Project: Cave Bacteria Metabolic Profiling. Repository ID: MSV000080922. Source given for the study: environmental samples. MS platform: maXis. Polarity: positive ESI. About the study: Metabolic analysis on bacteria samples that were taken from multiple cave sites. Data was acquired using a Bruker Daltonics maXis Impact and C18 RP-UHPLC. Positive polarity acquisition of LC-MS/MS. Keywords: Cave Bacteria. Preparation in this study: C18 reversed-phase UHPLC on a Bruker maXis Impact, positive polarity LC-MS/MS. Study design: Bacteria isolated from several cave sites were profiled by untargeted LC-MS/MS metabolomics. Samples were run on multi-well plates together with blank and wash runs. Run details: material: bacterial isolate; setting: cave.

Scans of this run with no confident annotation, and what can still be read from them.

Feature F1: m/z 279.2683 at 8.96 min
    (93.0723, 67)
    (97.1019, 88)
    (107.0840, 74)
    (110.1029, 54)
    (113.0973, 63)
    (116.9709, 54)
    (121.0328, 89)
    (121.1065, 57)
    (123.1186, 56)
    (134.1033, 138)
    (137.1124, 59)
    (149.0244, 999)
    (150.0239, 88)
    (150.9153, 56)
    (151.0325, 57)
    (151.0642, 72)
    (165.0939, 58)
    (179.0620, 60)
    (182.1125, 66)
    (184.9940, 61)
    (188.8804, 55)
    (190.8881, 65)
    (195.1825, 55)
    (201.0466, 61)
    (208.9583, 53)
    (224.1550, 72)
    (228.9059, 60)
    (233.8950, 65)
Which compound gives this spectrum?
By mass alone: 123.1186 C9H15+, 97.1019 C7H13+. No confident formula. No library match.

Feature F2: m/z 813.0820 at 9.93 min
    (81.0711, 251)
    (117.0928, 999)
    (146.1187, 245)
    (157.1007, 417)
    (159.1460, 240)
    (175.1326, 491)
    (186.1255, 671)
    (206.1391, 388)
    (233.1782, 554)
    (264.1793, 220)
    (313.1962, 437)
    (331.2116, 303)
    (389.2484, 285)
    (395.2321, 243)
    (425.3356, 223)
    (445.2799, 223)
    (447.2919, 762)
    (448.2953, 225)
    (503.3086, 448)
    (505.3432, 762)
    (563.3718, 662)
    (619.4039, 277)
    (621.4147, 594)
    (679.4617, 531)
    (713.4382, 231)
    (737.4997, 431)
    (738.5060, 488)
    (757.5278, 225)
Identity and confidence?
By mass alone: 117.0928 C6H13O2+, 81.0711 C6H9+. No confident formula. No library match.

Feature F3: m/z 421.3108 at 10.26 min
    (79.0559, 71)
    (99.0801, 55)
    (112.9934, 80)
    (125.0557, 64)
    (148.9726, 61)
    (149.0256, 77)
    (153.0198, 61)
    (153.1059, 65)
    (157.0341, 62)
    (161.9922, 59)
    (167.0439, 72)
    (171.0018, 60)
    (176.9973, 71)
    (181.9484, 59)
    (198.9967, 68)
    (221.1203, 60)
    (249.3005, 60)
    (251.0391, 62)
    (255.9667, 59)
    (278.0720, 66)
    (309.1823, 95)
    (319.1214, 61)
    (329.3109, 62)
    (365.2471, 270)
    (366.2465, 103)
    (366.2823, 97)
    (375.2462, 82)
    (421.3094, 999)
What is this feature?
Precursor loses C4H8 to 365.2471. By mass alone: 79.0559 C6H7+. No confident formula. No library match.

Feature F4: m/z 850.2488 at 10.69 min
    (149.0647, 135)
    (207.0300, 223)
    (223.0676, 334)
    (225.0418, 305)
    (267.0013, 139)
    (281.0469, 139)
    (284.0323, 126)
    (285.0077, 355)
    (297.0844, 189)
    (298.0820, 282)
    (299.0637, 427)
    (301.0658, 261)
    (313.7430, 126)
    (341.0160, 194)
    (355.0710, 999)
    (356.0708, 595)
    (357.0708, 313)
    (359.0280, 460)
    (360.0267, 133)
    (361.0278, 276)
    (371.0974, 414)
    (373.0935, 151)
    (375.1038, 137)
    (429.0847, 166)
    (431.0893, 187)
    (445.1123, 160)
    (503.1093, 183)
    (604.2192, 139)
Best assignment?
Reads as siloxane background ion.

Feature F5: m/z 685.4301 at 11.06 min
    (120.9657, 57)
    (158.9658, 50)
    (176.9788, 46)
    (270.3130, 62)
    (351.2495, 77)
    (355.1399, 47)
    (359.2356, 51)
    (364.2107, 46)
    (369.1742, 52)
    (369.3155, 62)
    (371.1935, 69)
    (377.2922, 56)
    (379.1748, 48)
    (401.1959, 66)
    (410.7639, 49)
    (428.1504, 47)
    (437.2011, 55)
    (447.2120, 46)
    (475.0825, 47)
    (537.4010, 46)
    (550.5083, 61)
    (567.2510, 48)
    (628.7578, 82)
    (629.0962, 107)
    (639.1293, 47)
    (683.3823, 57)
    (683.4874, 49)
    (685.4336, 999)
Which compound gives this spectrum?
Ion formula probably C42H63NaO4P+. This ion alone may not settle the call.

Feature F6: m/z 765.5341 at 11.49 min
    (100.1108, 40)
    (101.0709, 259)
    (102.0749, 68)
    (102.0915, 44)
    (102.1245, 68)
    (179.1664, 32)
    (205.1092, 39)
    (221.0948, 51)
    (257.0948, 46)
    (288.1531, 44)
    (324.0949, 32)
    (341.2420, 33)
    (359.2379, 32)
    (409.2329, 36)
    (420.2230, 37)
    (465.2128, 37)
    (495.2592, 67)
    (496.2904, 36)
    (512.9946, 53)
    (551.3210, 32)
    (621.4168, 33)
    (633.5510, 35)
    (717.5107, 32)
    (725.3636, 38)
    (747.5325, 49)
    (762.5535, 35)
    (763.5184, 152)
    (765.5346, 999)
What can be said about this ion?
By mass alone: 101.0709 C4H9N2O+, 100.1108 C6H14N+. No confident formula. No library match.

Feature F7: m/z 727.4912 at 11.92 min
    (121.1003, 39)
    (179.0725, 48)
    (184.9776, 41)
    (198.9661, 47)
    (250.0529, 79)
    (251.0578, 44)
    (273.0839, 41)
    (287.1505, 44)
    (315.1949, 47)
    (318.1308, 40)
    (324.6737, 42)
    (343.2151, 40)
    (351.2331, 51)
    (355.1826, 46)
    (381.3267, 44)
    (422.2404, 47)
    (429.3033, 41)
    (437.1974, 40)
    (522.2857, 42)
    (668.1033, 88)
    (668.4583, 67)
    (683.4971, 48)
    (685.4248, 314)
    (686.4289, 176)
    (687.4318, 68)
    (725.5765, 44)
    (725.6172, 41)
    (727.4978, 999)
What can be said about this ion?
Ion formula probably C38H73NaO9P+. This ion alone may not settle the call.

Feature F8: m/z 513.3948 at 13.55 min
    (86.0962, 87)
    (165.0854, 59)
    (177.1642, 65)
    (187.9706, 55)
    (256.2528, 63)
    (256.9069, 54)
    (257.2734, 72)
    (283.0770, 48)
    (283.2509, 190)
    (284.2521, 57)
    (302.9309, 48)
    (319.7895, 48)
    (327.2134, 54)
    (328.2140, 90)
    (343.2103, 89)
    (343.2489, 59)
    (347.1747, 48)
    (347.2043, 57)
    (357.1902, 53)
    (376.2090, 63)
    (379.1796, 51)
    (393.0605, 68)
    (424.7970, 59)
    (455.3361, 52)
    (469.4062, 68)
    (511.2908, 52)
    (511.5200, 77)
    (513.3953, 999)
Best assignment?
Precursor loses CO2 to 469.4062. By mass alone: 86.0962 C5H12N+. Possible markers: 86.0962 (leucine or isoleucine immonium). No confident formula. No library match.
